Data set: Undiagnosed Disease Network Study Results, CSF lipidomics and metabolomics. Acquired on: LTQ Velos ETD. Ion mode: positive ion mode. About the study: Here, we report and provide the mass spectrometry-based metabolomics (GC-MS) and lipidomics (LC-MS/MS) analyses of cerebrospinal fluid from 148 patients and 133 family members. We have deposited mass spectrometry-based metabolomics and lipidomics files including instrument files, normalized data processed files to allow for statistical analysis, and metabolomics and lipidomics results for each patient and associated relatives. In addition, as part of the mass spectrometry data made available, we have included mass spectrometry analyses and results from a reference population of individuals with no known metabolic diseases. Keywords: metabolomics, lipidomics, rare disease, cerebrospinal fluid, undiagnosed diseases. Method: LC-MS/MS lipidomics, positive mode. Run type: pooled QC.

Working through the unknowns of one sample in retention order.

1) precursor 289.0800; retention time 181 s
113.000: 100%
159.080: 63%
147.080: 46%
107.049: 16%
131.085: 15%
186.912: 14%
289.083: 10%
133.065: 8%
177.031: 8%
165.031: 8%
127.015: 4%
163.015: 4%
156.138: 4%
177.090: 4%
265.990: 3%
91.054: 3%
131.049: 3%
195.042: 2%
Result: By mass alone: 131.085 C10H11+, 107.049 C7H7O+.

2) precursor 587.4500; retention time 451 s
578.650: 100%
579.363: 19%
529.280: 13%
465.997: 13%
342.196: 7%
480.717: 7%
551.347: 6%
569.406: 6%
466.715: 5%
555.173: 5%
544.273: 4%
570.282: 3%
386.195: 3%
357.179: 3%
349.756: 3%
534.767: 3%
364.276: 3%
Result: Best ion formula, uncertain: C33H63O8+. This scan alone may not settle the call. Some main peaks are unassigned, so the spectrum may be mixed.

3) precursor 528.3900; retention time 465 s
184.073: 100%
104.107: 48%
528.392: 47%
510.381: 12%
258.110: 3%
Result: Tentative formulas, best first: C28H55N3O4P+ 0.09. Mass differences fit H2O to 510.381. By mass alone: 104.107 C5H14NO+. Possible markers: 104.107 (choline).

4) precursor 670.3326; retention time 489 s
614.271: 100% C32H36N7O6+ (loss of C4H8)
615.144: 45%
613.352: 14%
558.171: 6%
370.149: 6%
369.148: 4% C25H21O3+
559.155: 3%
Result: Best ion formula, uncertain: C36H44N7O6+. (p = 0.55)

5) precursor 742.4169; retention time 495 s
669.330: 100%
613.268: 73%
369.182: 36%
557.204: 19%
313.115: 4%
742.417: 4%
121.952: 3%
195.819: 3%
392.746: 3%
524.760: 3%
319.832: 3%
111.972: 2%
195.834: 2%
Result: Tentative formulas, best first: C32H65NNaO16+ 0.26.

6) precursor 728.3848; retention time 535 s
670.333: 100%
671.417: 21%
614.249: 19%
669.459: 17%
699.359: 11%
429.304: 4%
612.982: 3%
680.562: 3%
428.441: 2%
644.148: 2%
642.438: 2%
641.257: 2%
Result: Not annotated.

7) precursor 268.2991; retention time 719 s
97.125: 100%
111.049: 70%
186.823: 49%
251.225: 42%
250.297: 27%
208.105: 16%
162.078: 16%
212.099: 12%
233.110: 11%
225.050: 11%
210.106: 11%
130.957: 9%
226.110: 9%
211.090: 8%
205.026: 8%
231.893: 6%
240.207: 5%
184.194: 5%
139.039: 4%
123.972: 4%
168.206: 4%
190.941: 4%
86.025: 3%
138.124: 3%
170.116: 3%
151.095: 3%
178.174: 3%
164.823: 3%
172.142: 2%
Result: Best ion formula, uncertain: C18H38N+.

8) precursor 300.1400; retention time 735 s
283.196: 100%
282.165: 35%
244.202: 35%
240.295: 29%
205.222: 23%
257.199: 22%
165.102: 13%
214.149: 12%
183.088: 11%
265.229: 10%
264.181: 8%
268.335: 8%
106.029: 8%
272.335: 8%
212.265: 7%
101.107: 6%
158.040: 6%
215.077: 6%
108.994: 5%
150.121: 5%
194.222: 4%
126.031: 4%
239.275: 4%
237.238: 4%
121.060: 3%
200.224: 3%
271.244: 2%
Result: Not annotated.

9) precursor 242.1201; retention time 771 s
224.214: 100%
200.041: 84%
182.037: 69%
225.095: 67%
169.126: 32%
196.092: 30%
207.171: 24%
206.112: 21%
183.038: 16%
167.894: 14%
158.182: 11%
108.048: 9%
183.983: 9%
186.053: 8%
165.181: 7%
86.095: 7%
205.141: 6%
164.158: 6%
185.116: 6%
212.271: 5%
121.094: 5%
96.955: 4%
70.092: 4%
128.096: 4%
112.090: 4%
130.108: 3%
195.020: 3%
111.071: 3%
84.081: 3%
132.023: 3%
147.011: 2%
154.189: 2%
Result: Best ion formula, uncertain: C12H20NO2S+. Some main peaks are unassigned, so the spectrum may be mixed.

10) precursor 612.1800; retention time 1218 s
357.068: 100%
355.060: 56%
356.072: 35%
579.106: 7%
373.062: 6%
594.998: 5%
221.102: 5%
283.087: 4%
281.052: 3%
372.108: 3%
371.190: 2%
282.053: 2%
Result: Reads as siloxane background ion. This scan alone may not settle the call. (p = 0.93)

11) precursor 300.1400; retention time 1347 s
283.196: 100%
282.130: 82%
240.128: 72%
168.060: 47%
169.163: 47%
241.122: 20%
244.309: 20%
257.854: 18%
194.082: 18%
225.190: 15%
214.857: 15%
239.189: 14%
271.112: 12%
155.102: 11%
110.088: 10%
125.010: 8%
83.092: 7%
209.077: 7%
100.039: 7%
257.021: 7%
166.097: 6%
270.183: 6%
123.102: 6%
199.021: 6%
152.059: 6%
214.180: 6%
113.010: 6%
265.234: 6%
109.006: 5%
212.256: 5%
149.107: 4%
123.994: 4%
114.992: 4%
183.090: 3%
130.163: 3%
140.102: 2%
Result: Mass differences fit H2O to 282.130. By mass alone: 100.039 C4H6NO2+.

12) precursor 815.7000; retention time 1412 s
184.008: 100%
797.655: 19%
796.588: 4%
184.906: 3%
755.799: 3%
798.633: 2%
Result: Best ion formula, uncertain: C47H96N2O6P+.

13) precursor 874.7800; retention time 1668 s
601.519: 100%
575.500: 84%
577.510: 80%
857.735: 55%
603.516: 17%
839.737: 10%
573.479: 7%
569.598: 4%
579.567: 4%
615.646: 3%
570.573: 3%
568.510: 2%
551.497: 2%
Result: C55H104NO6+; most likely C55H100O6 as [M+NH4]+. No structure assigned.

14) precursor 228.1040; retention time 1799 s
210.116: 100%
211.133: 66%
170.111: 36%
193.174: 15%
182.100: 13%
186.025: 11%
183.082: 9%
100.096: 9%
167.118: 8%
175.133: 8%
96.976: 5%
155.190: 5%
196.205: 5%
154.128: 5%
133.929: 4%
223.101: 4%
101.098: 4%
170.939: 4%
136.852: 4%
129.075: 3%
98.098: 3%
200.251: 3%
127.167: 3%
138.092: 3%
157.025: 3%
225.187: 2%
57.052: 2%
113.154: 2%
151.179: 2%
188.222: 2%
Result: Mass differences fit CH2O2 to 182.100. By mass alone: 167.118 C9H15N2O+.

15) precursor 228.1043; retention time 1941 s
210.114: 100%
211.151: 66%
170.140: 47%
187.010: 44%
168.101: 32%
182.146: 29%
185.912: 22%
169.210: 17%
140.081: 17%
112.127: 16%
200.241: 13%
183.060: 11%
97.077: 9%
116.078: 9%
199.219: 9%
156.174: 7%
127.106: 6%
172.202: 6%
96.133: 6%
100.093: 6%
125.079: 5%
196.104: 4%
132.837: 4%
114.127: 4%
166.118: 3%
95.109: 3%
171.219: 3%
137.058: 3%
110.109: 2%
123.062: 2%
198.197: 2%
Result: Not annotated.

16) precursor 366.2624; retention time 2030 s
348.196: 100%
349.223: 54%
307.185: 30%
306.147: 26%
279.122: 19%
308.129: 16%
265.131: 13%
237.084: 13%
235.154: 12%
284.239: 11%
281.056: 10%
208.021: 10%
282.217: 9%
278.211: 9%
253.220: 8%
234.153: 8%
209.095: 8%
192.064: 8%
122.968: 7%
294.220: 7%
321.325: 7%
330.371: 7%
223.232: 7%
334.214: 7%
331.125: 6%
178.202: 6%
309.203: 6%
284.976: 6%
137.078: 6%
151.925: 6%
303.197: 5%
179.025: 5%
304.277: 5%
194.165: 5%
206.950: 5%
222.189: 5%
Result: Best ion formula, uncertain: C21H36NO4+. Some main peaks are unassigned, so the spectrum may be mixed.
